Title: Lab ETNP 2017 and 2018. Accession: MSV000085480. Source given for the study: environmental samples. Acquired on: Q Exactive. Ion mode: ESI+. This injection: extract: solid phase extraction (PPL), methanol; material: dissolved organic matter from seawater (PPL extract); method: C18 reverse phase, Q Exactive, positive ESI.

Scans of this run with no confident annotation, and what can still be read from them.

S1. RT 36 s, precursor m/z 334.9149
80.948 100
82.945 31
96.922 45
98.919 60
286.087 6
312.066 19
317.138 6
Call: Reads as inorganic or metal-containing ion. Confidence 0.80.

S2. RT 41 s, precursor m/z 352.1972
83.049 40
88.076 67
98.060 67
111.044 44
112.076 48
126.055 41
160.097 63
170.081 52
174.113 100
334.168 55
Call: Likely formula C15H29NO8 ([M+H]+, ion C15H30NO8+). This scan alone may not settle the call. Confidence 0.85.
Peaks:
- 174.113 C8H16NO3+ (C7H14O5 lost)
- 170.081 C8H12NO3+ (C7H18O5 lost)
- 160.097 C7H14NO3+ (C8H16O5 lost)
- 126.055 C6H8NO2+
- 112.076 C6H10NO+
- 111.044 C6H7O2+
- 98.060 C5H8NO+
- 88.076 C4H10NO+
- 83.049 C5H7O+

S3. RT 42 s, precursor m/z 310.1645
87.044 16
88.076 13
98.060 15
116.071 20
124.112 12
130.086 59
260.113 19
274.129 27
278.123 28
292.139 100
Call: Small ions: 130.086 C6H12NO2+, 124.112 C8H14N+, 116.071 C5H10NO2+, 98.060 C5H8NO+, 88.076 C4H10NO+, 87.044 C4H7O2+.

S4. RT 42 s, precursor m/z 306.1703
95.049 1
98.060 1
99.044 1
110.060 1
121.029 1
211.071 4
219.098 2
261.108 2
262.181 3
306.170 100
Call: Likely formula C17H23NO4 ([M+H]+, ion C17H24NO4+). This scan alone may not settle the call. Confidence 0.76.
Peaks:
- 306.170 C17H24NO4+ precursor
- 262.181 C16H24NO2+ (CO2 lost)
- 121.029 C7H5O2+ (C10H19NO2 lost)
- 110.060 C6H8NO+ (C11H16O3 lost)
- 99.044 C5H7O2+
- 98.060 C5H8NO+
- 95.049 C6H7O+

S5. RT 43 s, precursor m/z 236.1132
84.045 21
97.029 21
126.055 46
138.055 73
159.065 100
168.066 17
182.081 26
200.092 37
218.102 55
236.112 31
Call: Likely formula C9H17NO6 ([M+H]+, ion C9H18NO6+). Confidence 0.85.
Peaks:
- 236.112 C9H18NO6+ precursor
- 218.102 C9H16NO5+ (H2O lost)
- 200.092 C9H14NO4+ (2 H2O lost)
- 182.081 C9H12NO3+ (3 H2O lost)
- 168.066 C8H10NO3+ (CH8O3 lost)
- 159.065 C7H11O4+ (C2H7NO2 lost)
- 138.055 C7H8NO2+ (C2H10O4 lost)
- 126.055 C6H8NO2+ (C3H10O4 lost)
- 97.029 C5H5O2+ (C4H13NO4 lost)
- 84.045 C4H6NO+ (C5H12O5 lost)

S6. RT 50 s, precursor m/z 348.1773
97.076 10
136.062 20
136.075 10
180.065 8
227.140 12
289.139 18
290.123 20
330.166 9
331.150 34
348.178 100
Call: Neutral losses: NH3 to 331.150, H2O to 330.166. Small ions: 97.076 C5H9N2+.

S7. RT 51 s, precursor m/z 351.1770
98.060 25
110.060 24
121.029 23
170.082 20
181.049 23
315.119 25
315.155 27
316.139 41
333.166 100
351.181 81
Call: Ranked ion formulas (unconfirmed): C14H27N2O8+ (91% of fragment height); C15H31N2O3S2+ (86% of fragment height). The first would be C14H26N2O8 as [M+H]+. Under C14H27N2O8+: main product ions: 333.166 C14H25N2O7+, 316.139 C14H22NO7+, 315.155 C14H23N2O6+, 181.049 C9H9O4+, 170.082 C8H12NO3+, 121.029 C7H5O2+, 110.060 C6H8NO+, 98.060 C5H8NO+. Neutral losses: H2O to 333.166, H2O + NH3 to 316.139, 2 H2O to 315.155.

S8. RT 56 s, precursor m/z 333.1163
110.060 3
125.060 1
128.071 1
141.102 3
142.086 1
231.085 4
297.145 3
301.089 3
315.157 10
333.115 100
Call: Tentative composition C12H22NaO9+. This scan alone may not settle the call.

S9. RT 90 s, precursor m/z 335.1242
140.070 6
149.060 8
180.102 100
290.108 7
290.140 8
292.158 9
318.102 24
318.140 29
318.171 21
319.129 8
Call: Tentative composition C16H19N2O6+. This ion alone may not settle the call. Confidence 0.73.
Peaks:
- 180.102 C10H14NO2+ (C6H5NO4 lost)
- 149.060 C9H9O2+ (C7H10N2O4 lost)
- 140.070 C7H10NO2+ (C9H9NO4 lost)

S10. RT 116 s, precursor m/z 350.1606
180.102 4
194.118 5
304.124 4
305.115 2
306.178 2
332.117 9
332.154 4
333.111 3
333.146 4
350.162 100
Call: Tentative composition C18H24NO6+. This scan alone may not settle the call.

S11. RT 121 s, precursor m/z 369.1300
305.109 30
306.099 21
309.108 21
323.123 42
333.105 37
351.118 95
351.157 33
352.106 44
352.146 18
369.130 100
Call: Ion formula C16H21N2O8+; adduct and structure open.

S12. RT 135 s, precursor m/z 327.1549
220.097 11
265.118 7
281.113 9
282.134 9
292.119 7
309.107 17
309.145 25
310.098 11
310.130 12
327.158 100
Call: Neutral losses: H2O to 309.145, H2O + NH3 to 292.119, CH3NO to 282.134, C2H6O to 281.113.

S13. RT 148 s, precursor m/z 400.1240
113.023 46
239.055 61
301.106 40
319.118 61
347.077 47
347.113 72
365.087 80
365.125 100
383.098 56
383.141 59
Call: Tentative composition C17H22NO10+. Confidence 0.85.
Peaks:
- 383.098 C17H19O10+ (NH3 lost)
- 365.087 C17H17O9+ (H2O + NH3 lost)
- 347.077 C17H15O8+ (2 H2O + NH3 lost)
- 239.055 C11H11O6+ (C6H11NO4 lost)
- 113.023 C5H5O3+

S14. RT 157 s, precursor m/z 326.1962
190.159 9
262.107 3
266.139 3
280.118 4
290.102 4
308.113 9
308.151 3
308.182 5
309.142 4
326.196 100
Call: Likely calcium adduct ion: CaC11H32N3O5+. Confidence 0.65.

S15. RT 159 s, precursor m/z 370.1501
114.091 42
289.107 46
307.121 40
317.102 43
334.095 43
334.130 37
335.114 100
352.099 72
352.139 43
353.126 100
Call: Neutral losses: H2O to 352.139. Small ions: 114.091 C6H12NO+.

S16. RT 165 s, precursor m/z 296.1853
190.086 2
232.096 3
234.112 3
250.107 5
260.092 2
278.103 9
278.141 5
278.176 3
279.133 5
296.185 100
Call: Tentative composition C16H26NO4+.

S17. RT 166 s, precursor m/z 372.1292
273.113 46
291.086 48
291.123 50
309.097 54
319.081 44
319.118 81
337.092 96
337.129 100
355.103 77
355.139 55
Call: Ion formula C16H22NO9+; adduct and structure open. Confidence 1.00.
Peaks:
- 355.103 C16H19O9+ (NH3 lost)
- 337.092 C16H17O8+ (H2O + NH3 lost)
- 319.081 C16H15O7+ (2 H2O + NH3 lost)
- 309.097 C15H17O7+ (CH5NO2 lost)
- 291.086 C15H15O6+ (CH7NO3 lost)

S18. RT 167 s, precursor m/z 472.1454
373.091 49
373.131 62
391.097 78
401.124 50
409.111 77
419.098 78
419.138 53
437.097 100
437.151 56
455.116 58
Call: Likely formula C20H22O12 ([M+NH4]+, ion C20H26NO12+).

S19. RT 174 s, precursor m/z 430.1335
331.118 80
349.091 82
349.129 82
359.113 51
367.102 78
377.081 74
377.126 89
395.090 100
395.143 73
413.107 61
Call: Likely formula C18H20O11 ([M+NH4]+, ion C18H24NO11+). Confidence 0.93.
Peaks:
- 413.107 C18H21O11+ (NH3 lost)
- 367.102 C17H19O9+ (CH5NO2 lost)
- 349.091 C17H17O8+ (CH7NO3 lost)

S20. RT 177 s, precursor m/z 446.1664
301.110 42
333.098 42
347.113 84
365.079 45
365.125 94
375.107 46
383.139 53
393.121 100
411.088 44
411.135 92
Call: Likely formula C19H24O11 ([M+NH4]+, ion C19H28NO11+). This scan alone may not settle the call. Confidence 0.90.
Peaks:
- 375.107 C19H19O8+ (H9NO3 lost)
- 347.113 C18H19O7+ (CH9NO4 lost)
- 333.098 C17H17O7+ (C2H11NO4 lost)

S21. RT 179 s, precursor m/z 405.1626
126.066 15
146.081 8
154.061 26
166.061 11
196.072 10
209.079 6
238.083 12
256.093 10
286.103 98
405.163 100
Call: Ranked ion formulas (unconfirmed): C15H25N4O9+ (97% of fragment height). Small ions: 154.061 C6H8N3O2+, 146.081 C6H12NO3+, 126.066 C5H8N3O+.

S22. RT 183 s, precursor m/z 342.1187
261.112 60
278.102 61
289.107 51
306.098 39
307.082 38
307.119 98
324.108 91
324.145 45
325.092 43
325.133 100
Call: Likely formula C15H19NO8 ([M+H]+, ion C15H20NO8+). Confidence 0.84.
Peaks:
- 325.092 C15H17O8+ (NH3 lost)
- 324.108 C15H18NO7+ (H2O lost)
- 307.082 C15H15O7+ (H2O + NH3 lost)
- 306.098 C15H16NO6+ (2 H2O lost)
- 278.102 C14H16NO5+ (CH2O2 + H2O lost)

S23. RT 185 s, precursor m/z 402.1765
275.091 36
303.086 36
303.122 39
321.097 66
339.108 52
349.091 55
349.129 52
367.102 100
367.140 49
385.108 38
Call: Likely formula C18H24O9 ([M+NH4]+, ion C18H28NO9+). Confidence 0.98.
Peaks:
- 367.140 C18H23O8+ (H2O + NH3 lost)
- 349.129 C18H21O7+ (2 H2O + NH3 lost)
- 339.108 C16H19O8+ (C2H9NO lost)
- 321.097 C16H17O7+ (C2H11NO2 lost)
- 303.122 C17H19O5+ (CH9NO4 lost)
- 303.086 C16H15O6+ (C2H13NO3 lost)
- 275.091 C15H15O5+ (C3H13NO4 lost)

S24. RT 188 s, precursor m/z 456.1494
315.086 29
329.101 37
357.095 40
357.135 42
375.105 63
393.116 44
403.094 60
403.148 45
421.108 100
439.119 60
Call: Tentative composition C20H26NO11+. Confidence 0.53.
Peaks:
- 403.148 C17H25NO10+•
- 393.116 C19H21O9+ (CH5NO2 lost)
- 357.095 C19H17O7+ (CH9NO4 lost)
- 329.101 C18H17O6+ (C2H9NO5 lost)
- 315.086 C17H15O6+ (C3H11NO5 lost)

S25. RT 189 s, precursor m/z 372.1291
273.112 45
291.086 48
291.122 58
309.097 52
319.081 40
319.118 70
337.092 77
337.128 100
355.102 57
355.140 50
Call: Ion formula C16H22NO9+; adduct and structure open. Confidence 1.00.
Peaks:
- 355.102 C16H19O9+ (NH3 lost)
- 337.092 C16H17O8+ (H2O + NH3 lost)
- 319.081 C16H15O7+ (2 H2O + NH3 lost)
- 309.097 C15H17O7+ (CH5NO2 lost)
- 291.086 C15H15O6+ (CH7NO3 lost)

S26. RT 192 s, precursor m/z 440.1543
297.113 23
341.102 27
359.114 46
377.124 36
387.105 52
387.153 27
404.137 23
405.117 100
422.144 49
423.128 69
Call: Tentative composition C18H27NNaO10+. This ion alone may not settle the call. Confidence 0.51.
Peaks:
- 423.128 C18H24NaO10+ (NH3 lost)
- 422.144 C18H25NNaO9+ (H2O lost)
- 387.153 C17H25NO9+•

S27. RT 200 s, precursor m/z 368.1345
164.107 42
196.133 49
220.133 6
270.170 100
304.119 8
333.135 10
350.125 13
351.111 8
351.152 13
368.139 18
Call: Tentative composition C17H22NO8+. This scan alone may not settle the call.

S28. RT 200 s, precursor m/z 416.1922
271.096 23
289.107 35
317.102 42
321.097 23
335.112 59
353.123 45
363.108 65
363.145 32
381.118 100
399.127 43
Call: Reads as metal adduct ion. Confidence 0.86.

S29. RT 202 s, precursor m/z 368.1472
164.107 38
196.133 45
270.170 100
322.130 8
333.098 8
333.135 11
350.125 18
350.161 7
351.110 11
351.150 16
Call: Tentative composition C14H27NO8P+. Confidence 0.82.
Peaks:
- 333.135 C14H24NO6P+•
- 270.170 C14H24NO4+ (H3PO4 lost)
- 196.133 C11H18NO2+ (C3H9O6P lost)
- 164.107 C10H14NO+

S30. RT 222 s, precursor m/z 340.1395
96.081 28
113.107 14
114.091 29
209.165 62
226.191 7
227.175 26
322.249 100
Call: Ion formula C16H22NO7+; adduct and structure open. This scan alone may not settle the call. Much of the strong signal is not assigned to this ion.

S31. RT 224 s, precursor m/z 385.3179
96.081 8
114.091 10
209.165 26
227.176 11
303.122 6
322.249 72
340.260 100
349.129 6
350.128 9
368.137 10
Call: Ranked ion formulas (unconfirmed): C20H41N4O3+ (60% of fragment height). Neutral losses: C2H7N to 340.260. Small ions: 114.091 C6H12NO+, 96.081 C6H10N+.

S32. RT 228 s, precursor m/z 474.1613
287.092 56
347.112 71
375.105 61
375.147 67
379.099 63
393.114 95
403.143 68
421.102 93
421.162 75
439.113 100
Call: Likely formula C20H24O12 ([M+NH4]+, ion C20H28NO12+). This scan alone may not settle the call. Confidence 0.85.
Peaks:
- 347.112 C18H19O7+ (C2H9NO5 lost)

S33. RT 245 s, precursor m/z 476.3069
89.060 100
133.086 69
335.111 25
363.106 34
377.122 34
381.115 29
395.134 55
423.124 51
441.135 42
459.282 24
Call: Likely decaethylene glycol, OCCOCCOCCOCCOCCOCCOCCOCCOCCOCCO or a close isomer (C20H42O11, [M+NH4]+). Much of the strong signal is not assigned to this ion.

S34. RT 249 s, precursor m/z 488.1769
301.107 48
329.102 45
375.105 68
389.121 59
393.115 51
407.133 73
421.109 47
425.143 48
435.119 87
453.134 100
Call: Ion formula C21H30NO12+; adduct and structure open. Confidence 0.96.
Peaks:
- 425.143 C20H25O10+ (CH5NO2 lost)
- 407.133 C20H23O9+ (CH7NO3 lost)
- 329.102 C18H17O6+ (C3H13NO6 lost)
